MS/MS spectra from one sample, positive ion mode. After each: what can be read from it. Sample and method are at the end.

{"Title": "F1", "Pepmass": 393.1911, "Mz": [241.123, 255.138, 269.117, 283.134, 329.139, 329.175, 347.149, 375.144, 375.182, 393.192], "I": [32, 34, 34, 34, 45, 33, 34, 58, 48, 100], "ann": ["C16H17O2+ (loss of C5H12O5)", "C17H19O2+ (loss of C4H10O5)", "", "C18H19O3+ (loss of C3H10O4)", "C19H21O5+ (loss of C2H8O2)", "C20H25O4+ (loss of CH2O2 + H2O)", "C19H23O6+ (loss of C2H6O)", "", "", "precursor"]}
The ion is C21H29O7+. Retention 353 s.

{"Title": "F2", "Pepmass": 421.1856, "Mz": [145.101, 339.160, 343.155, 357.134, 357.172, 375.184, 385.165, 403.130, 403.181, 421.188], "I": [16, 21, 18, 16, 27, 16, 20, 22, 23, 100], "ann": ["", "C21H23O4+ (loss of CH6O4)", "", "C20H21O6+ (loss of C2H8O2)", "", "", "C22H25O6+ (loss of 2 H2O)", "", "", "precursor"]}
Ion C22H29O8+, likely [M+H]+ of C22H28O8; structure open. Retention 352 s.

{"Title": "F3", "Pepmass": 405.1537, "Mz": [313.145, 327.124, 341.139, 341.175, 359.151, 359.187, 369.169, 387.137, 387.186, 405.153], "I": [7, 8, 9, 8, 8, 7, 9, 11, 13, 100], "ann": ["", "", "C20H21O5+ (loss of CH2O2 + H2O)", "", "", "", "", "", "", "precursor"]}
Tentative composition C21H25O8+. Retention 352 s.

{"Title": "F4", "Pepmass": 363.1435, "Mz": [171.117, 257.117, 271.133, 299.164, 317.139, 317.175, 327.160, 345.134, 345.171, 363.142], "I": [11, 11, 11, 14, 15, 14, 15, 20, 23, 100], "ann": ["C13H15+ (loss of C6H8O7)", "C16H17O3+ (loss of C3H6O4)", "C17H19O3+ (loss of C2H4O4)", "", "C18H21O5+ (loss of CH2O2)", "", "", "C19H21O6+ (loss of H2O)", "", "precursor"]}
Ion C19H23O7+, likely [M+H]+ of C19H22O7; structure open. Retention 348 s.

{"Title": "F5", "Pepmass": 393.1540, "Mz": [283.133, 301.144, 315.124, 329.139, 329.176, 347.150, 357.171, 375.141, 375.183, 393.153], "I": [12, 12, 11, 14, 12, 12, 14, 21, 12, 100], "ann": ["C18H19O3+ (loss of C2H6O5)", "C18H21O4+ (loss of C2H4O4)", "C18H19O5+ (loss of C2H6O3)", "C19H21O5+ (loss of CH2O2 + H2O)", "", "C19H23O6+ (loss of CH2O2)", "", "", "", "precursor"]}
Ion C20H25O8+, likely [M+H]+ of C20H24O8; structure open. Retention 350 s.

{"Title": "F6", "Pepmass": 437.1803, "ChargeState": "1+", "Mz": [109.065, 117.055, 267.138, 313.144, 341.139, 355.150, 373.164, 401.158, 419.169, 437.183], "I": [12, 11, 13, 14, 14, 11, 13, 14, 24, 100], "ann": ["C7H9O+", "C5H9O3+", "C18H19O2+ (loss of C4H10O7)", "C19H21O4+ (loss of C3H8O5)", "C20H21O5+ (loss of C2H8O4)", "", "C21H25O6+ (loss of CH2O2 + H2O)", "", "C22H27O8+ (loss of H2O)", "precursor"]}
Ion C22H29O9+, likely [M+H]+ of C22H28O9; structure open. Retention 351 s.

{"Title": "F7", "Pepmass": 435.1642, "ChargeState": "1+", "Mz": [119.085, 133.101, 171.117, 297.149, 325.143, 339.161, 371.146, 417.153, 417.200, 435.163], "I": [8, 8, 8, 10, 8, 8, 10, 11, 12, 100], "ann": ["C9H11+", "C10H13+", "C13H15+", "C19H21O3+ (loss of C3H6O6)", "C20H21O4+ (loss of C2H6O5)", "", "", "", "", "precursor"]}
The ion is C22H27O9+. This scan alone may not settle the call. Retention 353 s.

{"Title": "F8", "Pepmass": 351.1440, "ChargeState": "1+", "Mz": [227.107, 245.117, 259.133, 287.129, 287.164, 305.139, 315.159, 333.133, 333.170, 351.142], "I": [18, 19, 18, 23, 22, 20, 21, 27, 28, 100], "ann": ["C15H15O2+ (loss of C3H8O5)", "C15H17O3+ (loss of C3H6O4)", "C16H19O3+ (loss of C2H4O4)", "C17H19O4+ (loss of CH2O2 + H2O)", "", "C17H21O5+ (loss of CH2O2)", "", "C18H21O6+ (loss of H2O)", "", "precursor"]}
Ion C18H23O7+, likely [M+H]+ of C18H22O7; structure open. Retention 350 s.

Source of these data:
Source given for the study: environmental samples
Instrument: Q Exactive
Method: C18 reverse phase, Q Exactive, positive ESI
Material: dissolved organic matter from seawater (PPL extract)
Extract: solid phase extraction (PPL), methanol
Study: Lab ETNP 2017 and 2018
MassIVE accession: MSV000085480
